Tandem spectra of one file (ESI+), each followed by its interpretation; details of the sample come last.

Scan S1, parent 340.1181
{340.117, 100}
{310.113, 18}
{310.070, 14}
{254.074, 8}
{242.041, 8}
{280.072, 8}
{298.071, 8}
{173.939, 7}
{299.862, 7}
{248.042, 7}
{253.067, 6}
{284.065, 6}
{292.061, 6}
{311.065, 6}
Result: Ion formula probably C19H18NO5+. A better scan would help confirm this. RT = 367 s

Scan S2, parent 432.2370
{119.085, 100} <C9H11+>
{415.209, 99} <C24H31O6+ (loss of NH3)>
{416.220, 49}
{135.083, 12}
{281.139, 11} <C15H21O5+>
{361.102, 11}
{367.147, 11}
{120.091, 10}
{295.112, 10}
{357.043, 10}
{195.058, 9}
{277.106, 9} <C15H17O5+>
{282.146, 9}
{201.036, 9}
Result: Ion formula probably C24H34NO6+. A better scan would help confirm this. RT = 370 s

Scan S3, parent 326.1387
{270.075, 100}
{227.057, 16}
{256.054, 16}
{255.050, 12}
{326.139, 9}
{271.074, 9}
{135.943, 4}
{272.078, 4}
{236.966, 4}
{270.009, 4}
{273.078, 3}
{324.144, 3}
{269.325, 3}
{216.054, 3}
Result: Losses from the precursor: C4H8 to 270.075. Ranked ion formulas (unconfirmed): C19H20NO4+ (score 0.79, explains 47%). RT = 371 s

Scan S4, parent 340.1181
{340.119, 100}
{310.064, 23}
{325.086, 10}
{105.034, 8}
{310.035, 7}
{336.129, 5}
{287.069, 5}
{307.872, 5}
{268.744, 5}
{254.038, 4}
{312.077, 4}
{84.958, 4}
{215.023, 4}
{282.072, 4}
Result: Ion formula probably C19H18NO5+. A better scan would help confirm this. RT = 372 s

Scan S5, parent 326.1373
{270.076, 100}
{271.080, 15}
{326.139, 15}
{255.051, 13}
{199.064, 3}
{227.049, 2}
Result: Losses from the precursor: C4H8 to 270.076. Ranked ion formulas (unconfirmed): C19H20NO4+ (score 0.83, explains 49%). RT = 372 s

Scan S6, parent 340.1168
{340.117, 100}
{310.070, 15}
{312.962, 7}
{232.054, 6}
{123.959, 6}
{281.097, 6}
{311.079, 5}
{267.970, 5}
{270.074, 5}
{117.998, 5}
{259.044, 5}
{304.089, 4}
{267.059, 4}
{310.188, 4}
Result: Ion formula probably C19H18NO5+. A better scan would help confirm this. RT = 372 s

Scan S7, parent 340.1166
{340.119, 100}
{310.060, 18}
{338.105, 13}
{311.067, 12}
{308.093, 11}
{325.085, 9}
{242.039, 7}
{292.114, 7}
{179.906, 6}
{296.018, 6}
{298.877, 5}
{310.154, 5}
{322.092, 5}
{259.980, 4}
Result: Ion formula probably C19H18NO5+. A better scan would help confirm this. RT = 373 s

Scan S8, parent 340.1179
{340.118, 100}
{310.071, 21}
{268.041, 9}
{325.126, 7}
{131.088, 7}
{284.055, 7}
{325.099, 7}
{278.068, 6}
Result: Ion formula probably C19H18NO5+. A better scan would help confirm this. RT = 374 s

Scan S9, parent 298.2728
{280.262, 100} <C18H34NO+ (loss of H2O)>
{281.270, 34}
{93.069, 13} <C7H9+>
{250.255, 13}
{107.080, 12}
{122.093, 9}
{210.090, 8}
{227.106, 8}
{95.084, 7}
{102.051, 7}
{179.003, 7}
{233.914, 6}
{151.111, 5} <C10H15O+>
{182.987, 5}
Result: Ion C18H36NO2+, likely [M+H]+ of C18H35NO2; structure open. A better scan would help confirm this. RT = 381 s

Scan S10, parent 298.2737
{280.264, 100} <C18H34NO+ (loss of H2O)>
{281.265, 18}
{250.250, 11}
{280.232, 8}
{135.080, 6} <C9H11O+>
{178.996, 6}
{183.033, 5}
{253.865, 5}
{262.244, 5}
{217.159, 4}
{107.085, 4} <C8H11+>
{262.267, 4}
{94.076, 4}
{298.273, 4} <precursor>
Result: Ion C18H36NO2+, likely [M+H]+ of C18H35NO2; structure open. RT = 382 s.
Ranked candidates for C18H35NO2 [M+H]+: 3-dehydrosphingosine, CCCCCCCCCCCCCC=CC(=O)C(N)CO: 0.07; Cassine, CC(=O)CCCCCCCCCCC1CCC(O)C(C)N1: 0.05; something else: 0.88

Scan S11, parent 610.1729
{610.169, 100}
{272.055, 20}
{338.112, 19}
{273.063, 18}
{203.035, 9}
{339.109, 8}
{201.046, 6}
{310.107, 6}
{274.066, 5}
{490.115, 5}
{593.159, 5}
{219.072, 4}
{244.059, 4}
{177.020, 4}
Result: Ranked ion formulas (unconfirmed): C20H37NO18P+ (score 0.31, explains 92%). RT = 392 s

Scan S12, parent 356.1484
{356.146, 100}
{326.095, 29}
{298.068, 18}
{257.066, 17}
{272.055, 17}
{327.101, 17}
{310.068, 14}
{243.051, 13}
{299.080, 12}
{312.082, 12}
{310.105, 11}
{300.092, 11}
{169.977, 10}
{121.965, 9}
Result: Ion formula probably C20H22NO5+. RT = 392 s

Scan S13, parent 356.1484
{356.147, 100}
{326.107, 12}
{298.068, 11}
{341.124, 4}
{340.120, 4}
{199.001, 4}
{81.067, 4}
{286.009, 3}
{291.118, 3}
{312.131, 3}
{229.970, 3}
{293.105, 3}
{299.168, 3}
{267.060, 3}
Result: No annotation. RT = 394 s

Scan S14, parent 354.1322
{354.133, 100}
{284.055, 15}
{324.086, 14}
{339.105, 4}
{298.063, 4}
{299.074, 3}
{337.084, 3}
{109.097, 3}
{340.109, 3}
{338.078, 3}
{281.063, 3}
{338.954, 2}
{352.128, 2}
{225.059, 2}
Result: The ion is C20H20NO5+. A better scan would help confirm this. RT = 397 s

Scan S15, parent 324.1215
{324.120, 100} <precursor>
{294.073, 50} <C17H12NO4+ (loss of C2H6)>
{268.059, 11} <C15H10NO4+ (loss of C4H8)>
{309.095, 9}
{295.080, 8}
{238.085, 8} <C15H12NO2+ (loss of C4H6O2)>
{271.257, 5}
{181.047, 5}
{190.064, 4} <C14H8N+>
{256.060, 4} <C14H10NO4+ (loss of C5H8)>
{115.960, 4}
{208.076, 4} <C14H10NO+>
{295.050, 4}
{243.081, 4} <C18H11O+ (loss of CH7NO3)>
Result: The ion is C19H18NO4+. A better scan would help confirm this. RT = 397 s

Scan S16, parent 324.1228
{324.122, 100} <precursor>
{294.076, 28} <C17H12NO4+ (loss of C2H6)>
{268.062, 6}
{306.113, 3} <C19H16NO3+ (loss of H2O)>
{309.100, 2}
{295.074, 2}
{266.074, 1}
{269.057, 1}
{291.096, 1}
{209.076, 1}
{265.069, 1}
{251.057, 1}
{264.095, 1}
{288.981, 1}
Result: Ion formula probably C19H18NO4+. A better scan would help confirm this. RT = 403 s

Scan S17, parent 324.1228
{324.121, 100} <precursor>
{294.073, 20} <C17H12NO4+ (loss of C2H6)>
{309.096, 6}
{295.080, 5}
{268.062, 3}
{267.081, 3}
{256.058, 3} <C14H10NO4+ (loss of C5H8)>
{207.022, 2}
{250.955, 2}
{308.090, 2} <C18H14NO4+ (loss of CH4)>
{164.052, 2}
{161.088, 2}
{297.075, 1}
{276.063, 1} <C17H10NO3+ (loss of C2H8O)>
Result: Ion formula probably C19H18NO4+. RT = 404 s

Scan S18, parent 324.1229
{324.122, 100} <precursor>
{294.077, 31} <C17H12NO4+ (loss of C2H6)>
{268.057, 6}
{252.068, 3}
{266.074, 3}
{285.064, 3}
{136.916, 2}
{118.062, 2}
{144.069, 2}
{280.093, 2}
{292.114, 2}
{295.077, 2}
{310.105, 2} <C18H16NO4+ (loss of CH2)>
{290.052, 2}
Result: Ion formula probably C19H18NO4+. RT = 404 s

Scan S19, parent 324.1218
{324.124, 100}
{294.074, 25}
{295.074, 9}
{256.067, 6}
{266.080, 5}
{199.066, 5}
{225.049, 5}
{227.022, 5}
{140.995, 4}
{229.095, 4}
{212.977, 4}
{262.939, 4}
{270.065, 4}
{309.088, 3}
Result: The ion is C19H18NO4+. A better scan would help confirm this. RT = 407 s

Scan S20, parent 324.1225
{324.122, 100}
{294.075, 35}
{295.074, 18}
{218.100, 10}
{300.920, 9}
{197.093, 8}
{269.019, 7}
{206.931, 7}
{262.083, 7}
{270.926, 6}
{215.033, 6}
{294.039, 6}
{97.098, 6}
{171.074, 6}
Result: The ion is C19H18NO4+. A better scan would help confirm this. RT = 409 s

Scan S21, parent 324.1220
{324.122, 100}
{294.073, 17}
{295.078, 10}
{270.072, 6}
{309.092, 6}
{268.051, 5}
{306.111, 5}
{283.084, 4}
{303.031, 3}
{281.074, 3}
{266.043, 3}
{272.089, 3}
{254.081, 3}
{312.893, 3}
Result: Ion formula probably C19H18NO4+. RT = 412 s

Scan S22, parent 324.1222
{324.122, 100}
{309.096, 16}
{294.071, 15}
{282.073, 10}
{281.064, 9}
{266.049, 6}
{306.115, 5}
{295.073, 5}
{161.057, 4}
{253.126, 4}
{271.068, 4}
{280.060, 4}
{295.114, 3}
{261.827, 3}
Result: Ion formula probably C19H18NO4+. RT = 415 s

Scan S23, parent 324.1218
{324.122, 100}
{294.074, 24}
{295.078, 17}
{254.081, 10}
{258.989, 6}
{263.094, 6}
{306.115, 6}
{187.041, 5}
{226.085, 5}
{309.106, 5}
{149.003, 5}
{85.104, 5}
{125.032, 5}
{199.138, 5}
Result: Ion formula probably C19H18NO4+. RT = 416 s

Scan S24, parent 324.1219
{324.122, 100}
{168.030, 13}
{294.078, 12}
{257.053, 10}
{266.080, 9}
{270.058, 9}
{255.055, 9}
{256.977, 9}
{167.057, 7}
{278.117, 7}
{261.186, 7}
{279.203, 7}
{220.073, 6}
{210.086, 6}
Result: Ion formula probably C19H18NO4+. RT = 417 s

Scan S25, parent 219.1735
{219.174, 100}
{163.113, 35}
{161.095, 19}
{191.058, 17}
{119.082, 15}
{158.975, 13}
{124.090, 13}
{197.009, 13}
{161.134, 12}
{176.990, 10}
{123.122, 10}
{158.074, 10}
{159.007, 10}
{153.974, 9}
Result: Ion C15H23O+, likely [M+H]+ of C15H22O; structure open. RT = 455 s

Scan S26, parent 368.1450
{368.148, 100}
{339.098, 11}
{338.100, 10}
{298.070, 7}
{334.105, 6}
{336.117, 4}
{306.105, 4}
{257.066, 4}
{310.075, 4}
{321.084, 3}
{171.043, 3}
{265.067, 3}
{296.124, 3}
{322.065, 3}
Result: Losses from the precursor: CH4O to 336.117. RT = 467 s

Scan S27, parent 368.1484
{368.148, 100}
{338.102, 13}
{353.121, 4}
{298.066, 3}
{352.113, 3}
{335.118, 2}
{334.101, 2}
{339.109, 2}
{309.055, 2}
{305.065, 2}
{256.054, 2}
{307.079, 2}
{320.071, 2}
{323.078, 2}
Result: Ion C21H22NO5+, likely [M+H]+ of C21H21NO5; structure open. RT = 467 s

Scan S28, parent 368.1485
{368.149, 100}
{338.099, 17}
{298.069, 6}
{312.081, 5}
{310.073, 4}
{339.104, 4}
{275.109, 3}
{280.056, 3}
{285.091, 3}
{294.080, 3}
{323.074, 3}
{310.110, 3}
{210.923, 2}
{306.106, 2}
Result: Ion C21H22NO5+, likely [M+H]+ of C21H21NO5; structure open. RT = 469 s

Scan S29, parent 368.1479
{368.147, 100} <precursor>
{338.099, 23} <C19H16NO5+ (loss of C2H6)>
{353.124, 13}
{336.124, 12} <C20H18NO4+ (loss of CH4O)>
{334.097, 8}
{352.119, 8} <C20H18NO5+ (loss of CH4)>
{320.090, 6} <C19H14NO4+ (loss of C2H8O)>
{310.105, 6} <C18H16NO4+ (loss of C3H6O)>
{306.133, 6}
{308.084, 6}
{298.076, 6}
{299.067, 5}
{339.108, 5}
{312.088, 5}
Result: Ion C21H22NO5+, likely [M+H]+ of C21H21NO5; structure open. RT = 470 s.
Ranked candidates for C21H21NO5 [M+H]+: Oxypalmatine, COc1cc2c(cc1OC)-c1cc3ccc(OC)c(OC)c3c(=O)n1CC2: 0.09; COc1ccc2cc3n(c(=O)c2c1)CCc1c-3cc(OC)c(OC)c1OC: 0.03; something else: 0.88

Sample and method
Organism or sample type: Citrus sinensis
MS platform: maXis 4G
Extract: ethanol
Strain: Valencia orange
Material: leaf
Project: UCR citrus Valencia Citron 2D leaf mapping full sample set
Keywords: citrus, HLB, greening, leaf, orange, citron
